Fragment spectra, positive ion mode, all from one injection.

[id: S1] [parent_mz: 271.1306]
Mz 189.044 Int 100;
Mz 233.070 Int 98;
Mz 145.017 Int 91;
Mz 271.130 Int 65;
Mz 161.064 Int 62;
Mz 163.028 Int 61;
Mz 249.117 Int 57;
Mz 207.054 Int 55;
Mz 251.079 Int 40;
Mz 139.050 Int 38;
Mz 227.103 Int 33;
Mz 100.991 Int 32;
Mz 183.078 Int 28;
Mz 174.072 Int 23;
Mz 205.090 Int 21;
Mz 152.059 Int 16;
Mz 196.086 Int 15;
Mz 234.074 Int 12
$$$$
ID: Likely calcium adduct ion: CaC9H24N2O3Na+. tR 3.7 min.

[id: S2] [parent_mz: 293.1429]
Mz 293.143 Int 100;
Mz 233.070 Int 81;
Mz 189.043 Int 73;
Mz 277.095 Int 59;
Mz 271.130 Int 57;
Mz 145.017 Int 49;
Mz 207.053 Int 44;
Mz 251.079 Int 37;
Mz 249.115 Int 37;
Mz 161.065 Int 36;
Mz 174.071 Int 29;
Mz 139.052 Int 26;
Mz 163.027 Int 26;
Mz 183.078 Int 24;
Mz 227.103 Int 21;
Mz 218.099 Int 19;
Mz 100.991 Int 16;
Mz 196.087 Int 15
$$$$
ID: Likely calcium adduct ion: CaC15H25O3+. tR 3.8 min.

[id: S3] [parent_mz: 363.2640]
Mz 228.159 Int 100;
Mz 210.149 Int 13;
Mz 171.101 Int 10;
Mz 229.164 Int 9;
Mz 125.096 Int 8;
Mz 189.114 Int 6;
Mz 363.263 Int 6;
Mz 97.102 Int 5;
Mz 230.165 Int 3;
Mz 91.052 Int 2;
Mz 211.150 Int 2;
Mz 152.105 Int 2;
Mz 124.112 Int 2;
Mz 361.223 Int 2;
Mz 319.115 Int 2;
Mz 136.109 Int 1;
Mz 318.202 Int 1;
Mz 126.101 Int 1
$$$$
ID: Ranked ion formulas (unconfirmed): C21H35N2O3+, score 0.64. The first would be C21H34N2O3 as [M+H]+. Assuming C21H35N2O3+: fragment formulas: 228.159 C12H22NO3+, 210.149 C12H20NO2+, 171.101 C9H15O3+, 125.096 C8H13O+, 97.102 C7H13+. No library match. tR 4.1 min.

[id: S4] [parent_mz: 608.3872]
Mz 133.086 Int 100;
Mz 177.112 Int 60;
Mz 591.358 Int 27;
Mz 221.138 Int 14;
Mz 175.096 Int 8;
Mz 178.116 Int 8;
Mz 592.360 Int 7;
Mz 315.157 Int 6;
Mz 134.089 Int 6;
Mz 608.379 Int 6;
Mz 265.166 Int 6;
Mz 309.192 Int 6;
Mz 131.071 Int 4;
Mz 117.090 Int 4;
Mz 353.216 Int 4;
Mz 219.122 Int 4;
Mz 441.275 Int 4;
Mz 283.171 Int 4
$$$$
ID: Likely HO-PEG13-OH, OCCOCCOCCOCCOCCOCCOCCOCCOCCOCCOCCOCCOCCO (C26H54O14, [M+NH4]+). Class: Organooxygen compounds. tR 3.9 min.
Chance of each structure for C26H54O14 [M+NH4]+: 0.74 HO-PEG13-OH, OCCOCCOCCOCCOCCOCCOCCOCCOCCOCCOCCOCCOCCO; 0.26 not listed
Annotated peaks: 131.071 C6H11O3+; 175.096 C8H15O4+; 221.138 C10H21O5+ (*CCOCCOCCOCCOCCO); 265.166 C12H25O6+ (*CCOCCOCCOCCOCCOCCO); 309.192 C14H29O7+ (*CCOCCOCCOCCOCCOCCOCCO); 315.157 C19H23O4+; 591.358 C26H55O14+; 608.379 precursor

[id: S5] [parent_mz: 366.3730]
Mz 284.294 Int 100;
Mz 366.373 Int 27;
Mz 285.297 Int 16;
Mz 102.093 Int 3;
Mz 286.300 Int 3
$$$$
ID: [M+H]+ of C24H47NO; probably N-cyclohexyloctadecanamide, CCCCCCCCCCCCCCCCCC(=O)NC1CCCCC1 or a near isomer. Class: Fatty Acyls. tR 11.7 min.
Chance of each structure for C24H47NO [M+H]+: 0.78 N-cyclohexyloctadecanamide, CCCCCCCCCCCCCCCCCC(=O)NC1CCCCC1; 0.22 not listed
Annotated peaks: 284.294 C18H38NO+; 366.373 precursor

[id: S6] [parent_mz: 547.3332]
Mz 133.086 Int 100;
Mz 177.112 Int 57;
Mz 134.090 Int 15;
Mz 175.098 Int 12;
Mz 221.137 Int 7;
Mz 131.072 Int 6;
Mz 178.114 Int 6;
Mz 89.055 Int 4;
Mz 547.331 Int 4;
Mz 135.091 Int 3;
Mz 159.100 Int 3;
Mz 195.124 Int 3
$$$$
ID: Ion formula probably C24H51O13+. Class: Organooxygen compounds. tR 3.8 min.
Annotated peaks: 131.072 C6H11O3+; 175.098 C8H15O4+; 221.137 C10H21O5+; 547.331 precursor

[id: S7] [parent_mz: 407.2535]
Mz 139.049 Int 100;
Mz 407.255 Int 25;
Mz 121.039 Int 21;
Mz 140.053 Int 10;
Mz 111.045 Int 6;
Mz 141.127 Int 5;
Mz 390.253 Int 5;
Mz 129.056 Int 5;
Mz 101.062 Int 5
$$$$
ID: Ion formula probably C22H35N2O5+. tR 6.0 min.
Annotated peaks: 111.045 C6H7O2+; 121.039 C6H5N2O+; 129.056 C6H9O3+; 139.049 C6H7N2O2+; 141.127 C9H17O+; 407.255 precursor

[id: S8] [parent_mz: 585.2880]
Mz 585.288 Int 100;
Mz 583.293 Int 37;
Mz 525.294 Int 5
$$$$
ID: The ion is C24H50KO13+. Another ion of the same compound would help confirm this. tR 3.9 min.

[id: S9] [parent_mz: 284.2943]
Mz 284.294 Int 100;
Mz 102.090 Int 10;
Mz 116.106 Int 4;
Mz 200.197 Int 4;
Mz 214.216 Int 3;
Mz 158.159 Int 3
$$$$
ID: [M+H]+ of C18H37NO; a weak lead is amylamine-C13:0, CCCCCCCCCCCCC(=O)NCCCCC or something close to it. tR 10.3 min.
Chance of each structure for C18H37NO [M+H]+: 0.30 Dodecanamide, N-hexyl-, CCCCCCCCCCCC(=O)NCCCCCC; 0.22 N-tridecylpentanamide, CCCCCCCCCCCCCNC(=O)CCCC; 0.16 amylamine-C13:0, CCCCCCCCCCCCC(=O)NCCCCC; 0.03 N-ethylpalmitamide, CCCCCCCCCCCCCCCC(=O)NCC; 0.29 not listed
Annotated peaks: 102.090 C5H12NO+; 116.106 C6H14NO+; 214.216 C13H28NO+; 284.294 precursor

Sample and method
Source given for the study: Homo sapiens
Instrument: maXis
Health: no asthma
Material: child mattress dust
Dataset: Mattress Dust
MassIVE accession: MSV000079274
